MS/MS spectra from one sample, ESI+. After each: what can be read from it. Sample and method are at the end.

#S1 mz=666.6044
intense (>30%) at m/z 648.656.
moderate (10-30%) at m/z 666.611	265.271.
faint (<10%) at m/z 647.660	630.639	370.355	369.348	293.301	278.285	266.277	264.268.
Ion formula C41H80NO5+; adduct and structure open. This ion alone may not settle the call. Some main peaks are unassigned, so the spectrum may be mixed. Retention 9.1 min.

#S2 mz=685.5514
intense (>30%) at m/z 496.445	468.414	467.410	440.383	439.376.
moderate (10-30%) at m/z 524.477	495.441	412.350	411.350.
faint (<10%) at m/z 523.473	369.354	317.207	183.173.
Best ion formula, uncertain: C45H74NaO3+. This ion alone may not settle the call. Some main peaks are unassigned, so the spectrum may be mixed. Retention 9.1 min.

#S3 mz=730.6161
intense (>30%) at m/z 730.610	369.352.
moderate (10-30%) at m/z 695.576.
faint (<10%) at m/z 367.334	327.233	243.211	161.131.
Probably CE 22:6;O, C49H76O3, as [M+NH4]+. (p = 0.85). Retention 9.2 min.
Peak assignments: 327.233: C22H31O2+; 369.352: C27H45+; 695.576: C49H75O2+ loss of H2O + NH3; 730.610: C49H80NO3+ (precursor)

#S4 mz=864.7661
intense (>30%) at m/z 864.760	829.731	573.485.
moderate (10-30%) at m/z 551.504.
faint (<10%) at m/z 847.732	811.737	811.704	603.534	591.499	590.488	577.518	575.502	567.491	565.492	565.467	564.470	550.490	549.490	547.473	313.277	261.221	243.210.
Likely formula C53H98O7 ([M+NH4]+, ion C53H102NO7+). Class: Glycerolipids. (p = 0.80). Retention 9.3 min.
Peak assignments: 261.221: C18H29O+; 547.473: C35H63O4+; 549.490: C35H65O4+; 551.504: C35H67O4+; 575.502: C37H67O4+; 577.518: C37H69O4+; 591.499: C37H67O5+; 811.737: C50H99O7+ loss of C3H3N; 829.731: C53H97O6+ loss of H2O + NH3; 864.760: C53H102NO7+ (precursor)

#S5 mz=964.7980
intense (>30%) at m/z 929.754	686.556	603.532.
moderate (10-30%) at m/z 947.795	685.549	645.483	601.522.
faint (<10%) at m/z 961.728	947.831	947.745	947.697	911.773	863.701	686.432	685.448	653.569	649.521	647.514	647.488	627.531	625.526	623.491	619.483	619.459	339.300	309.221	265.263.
Best ion formula, uncertain: C61H106NO7+. Retention 9.5 min.
Peak assignments: 309.221: C22H29O+; 601.522: C42H67NO+•; 603.532: C39H71O4+; 627.531: C41H71O4+; 647.488: C39H67O7+; 649.521: C43H69O4+; 911.773: C58H103O7+ loss of C3H3N; 929.754: C61H101O6+ loss of H2O + NH3; 947.795: C61H105NO6+•

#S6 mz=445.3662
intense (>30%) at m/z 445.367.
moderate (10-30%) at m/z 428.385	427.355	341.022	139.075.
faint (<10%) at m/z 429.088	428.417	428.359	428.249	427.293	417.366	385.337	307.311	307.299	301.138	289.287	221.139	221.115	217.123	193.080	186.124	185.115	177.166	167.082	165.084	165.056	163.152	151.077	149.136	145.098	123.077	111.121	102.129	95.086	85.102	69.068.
Neutral losses: H2O to 427.355. By mass alone: 95.086 C7H11+, 85.102 C6H13+. No confident formula. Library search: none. Retention 9.6 min.

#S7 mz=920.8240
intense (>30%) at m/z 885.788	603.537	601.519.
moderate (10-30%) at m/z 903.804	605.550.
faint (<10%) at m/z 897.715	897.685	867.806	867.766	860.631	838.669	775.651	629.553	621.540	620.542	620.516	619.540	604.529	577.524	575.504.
Best ion formula, uncertain: C57H110NO7+. Retention 9.7 min.
Peak assignments: 575.504: C37H67O4+; 603.537: C39H71O4+; 605.550: C39H73O4+; 885.788: C57H105O6+ loss of H2O + NH3; 903.804: C57H107O7+ loss of NH3

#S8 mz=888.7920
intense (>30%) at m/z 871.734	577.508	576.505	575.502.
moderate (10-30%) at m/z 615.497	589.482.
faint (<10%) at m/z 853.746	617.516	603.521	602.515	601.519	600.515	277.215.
Ion formula C56H104NO6+; adduct and structure open. Class: Glycerolipids. The selected precursor is its M+2 isotope peak. (p = 0.91). Retention 9.7 min.

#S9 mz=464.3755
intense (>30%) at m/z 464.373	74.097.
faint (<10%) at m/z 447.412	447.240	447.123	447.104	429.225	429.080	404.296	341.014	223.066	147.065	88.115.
Best ion formula, uncertain: C28H50NO4+. A better scan would help confirm this. (p = 0.52). Retention 9.8 min.
Peak assignments: 74.097: C4H12N+; 147.065: C6H11O4+; 464.373: C28H50NO4+ (precursor)

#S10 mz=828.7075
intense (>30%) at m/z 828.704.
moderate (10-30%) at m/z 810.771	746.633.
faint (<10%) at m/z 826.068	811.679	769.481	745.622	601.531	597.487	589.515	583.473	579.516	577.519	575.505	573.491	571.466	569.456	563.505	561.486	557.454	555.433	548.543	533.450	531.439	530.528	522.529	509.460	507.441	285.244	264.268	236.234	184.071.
Best ion formula, uncertain: C52H94NO6+. (p = 0.80). Retention 9.8 min.
Peak assignments: 264.268: C18H34N+; 507.441: C32H59O4+; 509.460: C35H59NO+•; 530.528: C36H68NO+; 531.439: C34H59O4+; 557.454: C36H61O4+; 561.486: C36H65O4+; 569.456: C37H61O4+; 573.491: C37H65O4+; 575.505: C37H67O4+; 577.519: C37H69O4+; 579.516: C40H67O2+; 583.473: C38H63O4+; 597.487: C39H65O4+; 746.633: C46H84NO6+ loss of C6H10; 811.679: C52H91O6+ loss of NH3; 828.704: C52H94NO6+ (precursor)

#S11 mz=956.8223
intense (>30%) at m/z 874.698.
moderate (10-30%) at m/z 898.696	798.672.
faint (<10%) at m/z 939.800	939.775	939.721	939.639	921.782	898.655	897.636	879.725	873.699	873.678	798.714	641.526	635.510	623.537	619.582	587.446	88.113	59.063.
Best ion formula, uncertain: C60H110NO7+. A better scan would help confirm this. Retention 9.8 min.

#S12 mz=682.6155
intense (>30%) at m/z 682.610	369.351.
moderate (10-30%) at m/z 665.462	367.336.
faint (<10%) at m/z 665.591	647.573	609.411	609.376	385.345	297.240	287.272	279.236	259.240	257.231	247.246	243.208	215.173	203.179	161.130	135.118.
Probably CE 18:2;O, C45H76O3, as [M+NH4]+. A better scan would help confirm this. (p = 0.82). Retention 9.9 min.
Peak assignments: 367.336: C27H43+; 369.351: C27H45+; 385.345: C27H45O+; 647.573: C45H75O2+ loss of H2O + NH3; 682.610: C45H80NO3+ (precursor)

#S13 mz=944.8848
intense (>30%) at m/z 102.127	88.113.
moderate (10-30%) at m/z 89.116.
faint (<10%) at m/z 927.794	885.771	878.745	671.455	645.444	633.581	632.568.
By mass alone: 102.127 C6H16N+, 88.113 C5H14N+. No confident formula. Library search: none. Retention 10.3 min.

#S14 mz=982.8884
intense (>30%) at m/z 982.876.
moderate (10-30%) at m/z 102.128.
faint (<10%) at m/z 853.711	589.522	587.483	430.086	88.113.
Best ion formula, uncertain: C63H116NO6+. (p = 0.51). Retention 10.3 min.

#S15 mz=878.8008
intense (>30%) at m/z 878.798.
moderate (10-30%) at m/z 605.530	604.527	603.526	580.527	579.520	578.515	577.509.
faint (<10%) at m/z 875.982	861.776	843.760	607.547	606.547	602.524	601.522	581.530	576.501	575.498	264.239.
Neutral losses: NH3 to 861.776. No confident formula. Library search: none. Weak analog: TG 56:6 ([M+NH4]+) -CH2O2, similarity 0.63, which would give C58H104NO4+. Retention 10.4 min.

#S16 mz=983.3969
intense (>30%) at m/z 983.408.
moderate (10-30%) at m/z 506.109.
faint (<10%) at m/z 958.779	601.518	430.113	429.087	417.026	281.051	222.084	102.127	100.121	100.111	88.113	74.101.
By mass alone: 102.127 C6H16N+, 100.111 C6H14N+, 88.113 C5H14N+. No confident formula. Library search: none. Retention 10.5 min.

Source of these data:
Study design: Serum from people with fatty liver disease (NAFLD/NASH) was collected at baseline and after 1 and 12 months of subcutaneous leptin treatment. The study asks how the serum metabolome changes during leptin administration.
Run type: pooled QC
Method: positive mode QTOF
Dataset: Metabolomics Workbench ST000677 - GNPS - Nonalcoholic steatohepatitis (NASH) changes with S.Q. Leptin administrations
